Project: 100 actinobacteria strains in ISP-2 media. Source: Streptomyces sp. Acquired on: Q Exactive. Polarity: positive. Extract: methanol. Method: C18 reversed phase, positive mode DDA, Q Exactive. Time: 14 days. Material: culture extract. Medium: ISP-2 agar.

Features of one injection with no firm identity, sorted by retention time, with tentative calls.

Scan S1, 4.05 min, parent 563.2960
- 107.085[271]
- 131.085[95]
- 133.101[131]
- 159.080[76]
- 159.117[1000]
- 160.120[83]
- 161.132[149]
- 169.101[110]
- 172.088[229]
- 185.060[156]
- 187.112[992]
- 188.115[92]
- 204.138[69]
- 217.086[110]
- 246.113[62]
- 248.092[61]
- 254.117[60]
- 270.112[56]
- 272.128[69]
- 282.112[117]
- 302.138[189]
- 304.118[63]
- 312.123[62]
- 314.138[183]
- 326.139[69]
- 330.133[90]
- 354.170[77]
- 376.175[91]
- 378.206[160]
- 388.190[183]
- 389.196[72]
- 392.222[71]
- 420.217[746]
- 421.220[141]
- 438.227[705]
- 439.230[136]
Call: C29H43N2O9+; most likely C29H42N2O9 as [M+H]+. No structure assigned.
Structure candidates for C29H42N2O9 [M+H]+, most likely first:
- COC1C=CC=C(C)C(O)=Nc2cc(O)cc(c2O)C(OC)C(C)CC(OC)C(O)C(C)C=C(C)C1OC(N)=O, p=0.11
- COC1=C2CC(C)CC(OC)C(O)C(C)C=C(C)C(OC(N)=O)C(OC)C=CC=C(C)C(=O)NC(=CC1O)C2=O, p=0.07
- something else, p=0.82
Peak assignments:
- 107.085 = C8H11+
- 131.085 = C10H11+
- 133.101 = C10H13+
- 159.080 = C11H11O+
- 159.117 = C12H15+
- 161.132 = C12H17+
- 169.101 = C13H13+
- 172.088 = C12H12O+•
- 185.060 = C12H9O2+
- 187.112 = C13H15O+
- 204.138 = C13H18NO+
- 217.086 = C13H13O3+
- 246.113 = C14H16NO3+
- 248.092 = C13H14NO4+
- 254.117 = C16H16NO2+
- 270.112 = C16H16NO3+
- 272.128 = C16H18NO3+
- 282.112 = C17H16NO3+
- 302.138 = C17H20NO4+
- 304.118 = C16H18NO5+
- 312.123 = C18H18NO4+
- 314.138 = C18H20NO4+
- 326.139 = C19H20NO4+
- 330.133 = C18H20NO5+
- 354.170 = C21H24NO4+
- 376.175 = C20H26NO6+ (loss of C9H17NO3)
- 420.217 = C26H30NO4+ (loss of C3H13NO5)
- 438.227 = C26H32NO5+ (loss of C3H11NO4)

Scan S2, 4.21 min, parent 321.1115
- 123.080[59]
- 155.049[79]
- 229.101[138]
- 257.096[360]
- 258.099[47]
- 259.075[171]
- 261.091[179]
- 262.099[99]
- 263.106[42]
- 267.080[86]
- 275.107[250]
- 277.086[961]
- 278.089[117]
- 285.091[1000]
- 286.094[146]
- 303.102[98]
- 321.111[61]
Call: C20H17O4+; most likely C20H16O4 as [M+H]+. No structure assigned.
Peak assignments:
- 123.080 = C8H11O+ (loss of C12H6O3)
- 155.049 = C11H7O+ (loss of C9H10O3)
- 229.101 = C18H13+ (loss of C2H4O4)
- 257.096 = C19H13O+ (loss of CH2O2 + H2O)
- 259.075 = C18H11O2+ (loss of C2H6O2)
- 261.091 = C18H13O2+ (loss of C2H4O2)
- 263.106 = C18H15O2+ (loss of C2H2O2)
- 267.080 = C20H11O+ (loss of 3 H2O)
- 275.107 = C19H15O2+ (loss of CH2O2)
- 277.086 = C18H13O3+ (loss of C2H4O)
- 285.091 = C20H13O2+ (loss of 2 H2O)
- 303.102 = C20H15O3+ (loss of H2O)
- 321.111 = precursor

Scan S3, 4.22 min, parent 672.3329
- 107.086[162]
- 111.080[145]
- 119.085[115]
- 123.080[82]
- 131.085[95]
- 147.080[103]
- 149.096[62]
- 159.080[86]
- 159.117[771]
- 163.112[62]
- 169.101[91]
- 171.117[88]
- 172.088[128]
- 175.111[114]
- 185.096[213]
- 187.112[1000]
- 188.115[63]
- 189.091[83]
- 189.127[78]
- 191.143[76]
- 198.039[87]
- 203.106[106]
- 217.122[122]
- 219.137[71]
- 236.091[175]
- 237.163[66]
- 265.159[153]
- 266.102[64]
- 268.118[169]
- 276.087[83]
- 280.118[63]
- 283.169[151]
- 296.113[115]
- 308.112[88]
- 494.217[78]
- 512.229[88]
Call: Fragments with one fitting formula: 171.117 C13H15+, 169.101 C13H13+, 159.117 C12H15+, 131.085 C10H11+, 119.085 C9H11+, 107.086 C8H11+. Ranked ion formulas (unconfirmed): C43H46NO6+ (96% of fragment height).
